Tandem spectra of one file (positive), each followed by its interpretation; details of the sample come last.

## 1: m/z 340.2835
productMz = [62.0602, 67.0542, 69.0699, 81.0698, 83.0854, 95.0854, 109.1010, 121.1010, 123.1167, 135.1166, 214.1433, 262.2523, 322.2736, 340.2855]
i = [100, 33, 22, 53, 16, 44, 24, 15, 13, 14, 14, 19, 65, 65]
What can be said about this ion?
Tentatively the lipid NAE 18:2;O (C20H37NO3, [M+H]+). Estimated probability 0.54. Retention 377 s.
Fragment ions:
- m/z 340.2855 C20H38NO3+ (precursor)
- m/z 322.2736 C20H36NO2+ (loss of H2O)
- m/z 262.2523 C18H32N+ (loss of C2H6O3)
- m/z 214.1433 C11H20NO3+
- m/z 135.1166 C10H15+
- m/z 123.1167 C9H15+
- m/z 109.1010 C8H13+
- m/z 95.0854 C7H11+
- m/z 83.0854 C6H11+
- m/z 81.0698 C6H9+
- m/z 69.0699 C5H9+
- m/z 67.0542 C5H7+
- m/z 62.0602 C2H8NO+

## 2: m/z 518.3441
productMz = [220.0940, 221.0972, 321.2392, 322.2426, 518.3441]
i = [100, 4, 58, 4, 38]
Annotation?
Tentative composition C28H49NNaO6+. Estimated probability 0.63. Retention 377 s.
Fragment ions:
- m/z 518.3441 C28H49NNaO6+ (precursor)
- m/z 321.2392 C18H34NaO3+
- m/z 220.0940 C10H15NNaO3+

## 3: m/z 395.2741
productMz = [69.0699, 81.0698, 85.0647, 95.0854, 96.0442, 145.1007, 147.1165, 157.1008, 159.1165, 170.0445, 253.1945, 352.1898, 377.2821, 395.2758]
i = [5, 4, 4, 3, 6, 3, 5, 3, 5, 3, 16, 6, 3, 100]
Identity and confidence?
By mass alone: 170.0445 C7H8NO4+, 159.1165 C12H15+, 157.1008 C12H13+, 147.1165 C11H15+, 145.1007 C11H13+, 96.0442 C5H6NO+, 95.0854 C7H11+, 85.0647 C5H9O+, 81.0698 C6H9+, 69.0699 C5H9+. No confident formula. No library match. Retention 378 s.

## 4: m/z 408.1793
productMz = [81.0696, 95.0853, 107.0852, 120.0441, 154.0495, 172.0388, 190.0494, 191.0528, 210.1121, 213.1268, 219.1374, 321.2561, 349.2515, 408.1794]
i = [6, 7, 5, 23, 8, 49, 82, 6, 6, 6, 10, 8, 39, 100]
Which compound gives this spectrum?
Tentative composition C24H26NO5+. Estimated probability 0.76. Retention 378 s.
Fragment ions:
- m/z 408.1794 C24H26NO5+ (precursor)
- m/z 219.1374 C14H19O2+
- m/z 213.1268 C15H17O+
- m/z 210.1121 C11H16NO3+
- m/z 190.0494 C10H8NO3+
- m/z 172.0388 C10H6NO2+
- m/z 154.0495 C7H8NO3+
- m/z 120.0441 C7H6NO+
- m/z 107.0852 C8H11+
- m/z 95.0853 C7H11+
- m/z 81.0696 C6H9+

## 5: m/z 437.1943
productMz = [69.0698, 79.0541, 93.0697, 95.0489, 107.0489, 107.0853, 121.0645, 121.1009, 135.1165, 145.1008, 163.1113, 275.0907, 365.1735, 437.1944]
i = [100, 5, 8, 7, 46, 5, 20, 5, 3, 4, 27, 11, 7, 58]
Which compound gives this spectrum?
Tentative composition C26H29O6+. Estimated probability 0.56. Retention 379 s.
Fragment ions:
- m/z 437.1944 C26H29O6+ (precursor)
- m/z 365.1735 C23H25O4+ (loss of C3H4O2)
- m/z 275.0907 C15H15O5+
- m/z 163.1113 C11H15O+
- m/z 121.0645 C8H9O+
- m/z 107.0853 C8H11+
- m/z 107.0489 C7H7O+
- m/z 95.0489 C6H7O+
- m/z 93.0697 C7H9+
- m/z 79.0541 C6H7+
- m/z 69.0698 C5H9+

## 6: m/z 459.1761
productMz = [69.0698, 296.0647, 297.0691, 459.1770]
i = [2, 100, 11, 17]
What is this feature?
Likely formula C26H28O6 ([M+Na]+, ion C26H28NaO6+). Estimated probability 0.86. Retention 379 s.
Fragment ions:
- m/z 459.1770 C26H28NaO6+ (precursor)
- m/z 296.0647 C15H13NaO5+•

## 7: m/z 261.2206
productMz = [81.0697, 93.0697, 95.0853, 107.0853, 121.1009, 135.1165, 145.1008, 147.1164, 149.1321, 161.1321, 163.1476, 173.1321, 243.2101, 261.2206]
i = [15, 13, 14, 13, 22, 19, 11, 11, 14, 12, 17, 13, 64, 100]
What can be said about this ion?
Tentatively the lipid FA 18:3 (C18H30O2, [M+H-H2O]+). Estimated probability 0.54. Retention 379 s.
Fragment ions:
- m/z 261.2206 C18H29O+ (precursor)
- m/z 243.2101 C18H27+ (loss of H2O)
- m/z 173.1321 C13H17+ (loss of C5H12O)
- m/z 163.1476 C12H19+ (loss of C6H10O)
- m/z 161.1321 C12H17+
- m/z 149.1321 C11H17+
- m/z 147.1164 C11H15+
- m/z 145.1008 C11H13+
- m/z 135.1165 C10H15+
- m/z 107.0853 C8H11+
- m/z 95.0853 C7H11+
- m/z 93.0697 C7H9+
- m/z 81.0697 C6H9+

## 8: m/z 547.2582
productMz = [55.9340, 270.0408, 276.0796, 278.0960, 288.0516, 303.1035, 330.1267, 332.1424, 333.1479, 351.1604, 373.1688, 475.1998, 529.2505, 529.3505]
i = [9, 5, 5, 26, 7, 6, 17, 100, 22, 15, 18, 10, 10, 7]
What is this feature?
Candidate ion formulas, none certain: C35H35N2O4+, score 0.87. Top candidate: [M+H]+ of C35H34N2O4. Under C35H35N2O4+: main product ions: 475.1998 C31H27N2O3+, 373.1688 C27H21N2+, 332.1424 C25H18N+, 330.1267 C25H16N+, 278.0960 C21H12N+. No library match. Retention 381 s.

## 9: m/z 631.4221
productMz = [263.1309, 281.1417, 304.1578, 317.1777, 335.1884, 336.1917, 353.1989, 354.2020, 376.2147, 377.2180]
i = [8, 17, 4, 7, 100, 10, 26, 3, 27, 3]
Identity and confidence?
Candidate ion formulas, none certain: C36H60N2O5P+, score 0.11. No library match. Retention 381 s.

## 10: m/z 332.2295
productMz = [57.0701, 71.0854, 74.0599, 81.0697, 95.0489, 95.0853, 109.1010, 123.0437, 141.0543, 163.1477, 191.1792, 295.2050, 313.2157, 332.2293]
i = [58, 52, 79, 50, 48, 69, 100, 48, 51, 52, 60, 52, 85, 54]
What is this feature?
Likely formula C21H30O3 ([M+H]+, ion C21H31O3+). What was isolated is the M+1 isotope of that ion. Estimated probability 0.88. Retention 382 s.

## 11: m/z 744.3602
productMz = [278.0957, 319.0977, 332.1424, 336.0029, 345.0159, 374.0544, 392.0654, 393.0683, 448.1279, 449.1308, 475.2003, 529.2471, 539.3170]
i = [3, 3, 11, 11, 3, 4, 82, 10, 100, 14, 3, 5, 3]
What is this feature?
Candidate ion formulas, none certain: C43H51N3NaO7+, score 0.08. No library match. Retention 382 s.

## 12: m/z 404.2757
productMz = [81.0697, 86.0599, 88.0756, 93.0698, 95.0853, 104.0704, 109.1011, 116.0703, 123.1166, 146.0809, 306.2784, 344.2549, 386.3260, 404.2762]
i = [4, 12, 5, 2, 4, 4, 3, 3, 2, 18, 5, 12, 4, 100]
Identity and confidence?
Tentative composition C22H39NNaO4+. This ion alone may not settle the call. Estimated probability 0.80. Retention 382 s.
Fragment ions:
- m/z 404.2762 C22H39NNaO4+ (precursor)
- m/z 344.2549 C20H35NNaO2+ (loss of C2H4O2)
- m/z 306.2784 C20H36NO+ (loss of C2H3NaO3)
- m/z 146.0809 C6H12NO3+
- m/z 123.1166 C9H15+
- m/z 116.0703 C5H10NO2+
- m/z 109.1011 C8H13+
- m/z 104.0704 C4H10NO2+
- m/z 95.0853 C7H11+
- m/z 93.0698 C7H9+
- m/z 88.0756 C4H10NO+
- m/z 86.0599 C4H8NO+
- m/z 81.0697 C6H9+

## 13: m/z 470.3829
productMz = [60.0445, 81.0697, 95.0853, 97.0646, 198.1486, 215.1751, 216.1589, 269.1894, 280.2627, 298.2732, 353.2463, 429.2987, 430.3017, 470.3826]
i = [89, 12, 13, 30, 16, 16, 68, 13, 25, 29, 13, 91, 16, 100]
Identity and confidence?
Tentative composition C27H52NO5+. This scan alone may not settle the call. Estimated probability 0.76. Retention 383 s.
Fragment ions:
- m/z 470.3826 C27H52NO5+ (precursor)
- m/z 298.2732 C18H36NO2+
- m/z 280.2627 C18H34NO+
- m/z 216.1589 C11H22NO3+
- m/z 198.1486 C11H20NO2+
- m/z 97.0646 C6H9O+
- m/z 95.0853 C7H11+
- m/z 81.0697 C6H9+
- m/z 60.0445 C2H6NO+

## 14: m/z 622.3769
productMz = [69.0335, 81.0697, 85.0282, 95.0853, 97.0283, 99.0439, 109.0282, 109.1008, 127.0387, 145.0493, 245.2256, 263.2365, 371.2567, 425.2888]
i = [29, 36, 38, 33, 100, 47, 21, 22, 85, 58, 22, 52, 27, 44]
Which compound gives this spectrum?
[M+NH4]+ of C30H52O12; a weak lead is CCCCCC=CCC=CCCCCCCCC(=O)OCC1OC(OC2OC(CO)C(O)C(O)C2O)C(O)C(O)C1O or something close to it. Estimated probability 0.52. Retention 383 s.
Fragment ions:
- m/z 425.2888 C24H41O6+
- m/z 263.2365 C18H31O+
- m/z 245.2256 C18H29+
- m/z 145.0493 C6H9O4+
- m/z 127.0387 C6H7O3+
- m/z 109.1008 C8H13+
- m/z 109.0282 C6H5O2+
- m/z 99.0439 C5H7O2+
- m/z 97.0283 C5H5O2+
- m/z 95.0853 C7H11+
- m/z 85.0282 C4H5O2+
- m/z 81.0697 C6H9+
- m/z 69.0335 C4H5O+
Chance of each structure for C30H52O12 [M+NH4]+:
- CCCCCC=CCC=CCCCCCCCC(=O)OCC1(OC2OC(CO)C(O)C(O)C2O)OC(CO)C(O)C1O, p=0.06
- CCCCCC=CCC=CCCCCCCCC(=O)OCC1OC(OC2(CO)OC(CO)C(O)C2O)C(O)C(O)C1O, p=0.06
- CCCCCC=CCC=CCCCCCCCC(=O)OCC1OC(CO)(OC2OC(CO)C(O)C(O)C2O)C(O)C1O, p=0.03
- CCCCCC=CCC=CCCCCCCCC(=O)OCC1OC(OC2OC(CO)C(O)C(O)C2O)C(O)C(O)C1O, p=0.03
- not listed, p=0.82

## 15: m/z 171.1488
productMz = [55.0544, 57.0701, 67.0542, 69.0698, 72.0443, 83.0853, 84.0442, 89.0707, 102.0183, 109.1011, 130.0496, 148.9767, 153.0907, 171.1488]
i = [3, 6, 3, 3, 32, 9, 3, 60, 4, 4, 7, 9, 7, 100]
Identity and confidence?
Tentatively 3-Cyclohexyl-1,1-dimethylurea, CN(C)C(=O)NC1CCCCC1 (C9H18N2O, [M+H]+). Estimated probability 0.61. Retention 384 s.
Fragment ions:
- m/z 171.1488 C9H19N2O+ (precursor)
- m/z 109.1011 C8H13+ (loss of CH6N2O)
- m/z 89.0707 C3H9N2O+ (loss of C6H10)
- m/z 84.0442 C4H6NO+ (loss of C5H13N)
- m/z 83.0853 C6H11+ (loss of C3H8N2O)
- m/z 72.0443 C3H6NO+ (loss of C6H13N)
- m/z 69.0698 C5H9+
- m/z 67.0542 C5H7+
- m/z 57.0701 C4H9+
- m/z 55.0544 C4H7+
Chance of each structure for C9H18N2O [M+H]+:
- 3-Cyclohexyl-1,1-dimethylurea, CN(C)C(=O)NC1CCCCC1, p=0.61
- not listed, p=0.39

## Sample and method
Organism or sample type: Alternaria
Mass spectrometer: Q Exactive
Time: 3 weeks
Method: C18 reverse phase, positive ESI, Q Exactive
Extract: ethyl acetate
Material: fungal culture extract
Data set: Chemical and Genetic Fungal Diversity
